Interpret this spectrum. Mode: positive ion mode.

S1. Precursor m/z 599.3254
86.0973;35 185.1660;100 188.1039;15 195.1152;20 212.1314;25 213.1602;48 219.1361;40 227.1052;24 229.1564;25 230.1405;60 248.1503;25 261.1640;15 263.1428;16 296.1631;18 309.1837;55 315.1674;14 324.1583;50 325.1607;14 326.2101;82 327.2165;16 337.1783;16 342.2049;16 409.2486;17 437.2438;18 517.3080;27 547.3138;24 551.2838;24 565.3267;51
Fragments with one fitting formula: 86.0973 C5H12N+. Formula: undetermined. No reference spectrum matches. Observed at 232 s.

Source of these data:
Source given for the study: food metagenome
Mass spectrometer: maXis
Study design: Untargeted metabolomics of a plate of diverse complex foods from the Global FoodOmics project, extracted with ethanol. The runs cover many different foods with no controlled comparison, plus solvent blanks and a standard mix.
Preparation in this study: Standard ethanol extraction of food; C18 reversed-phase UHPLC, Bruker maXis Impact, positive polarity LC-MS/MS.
Sample metadata: material: Sour_cream; extract: ethanol; method: C18 RP-UHPLC, maXis Impact, positive LC-MS/MS
Project: GFOP - Food - Plate13 complex
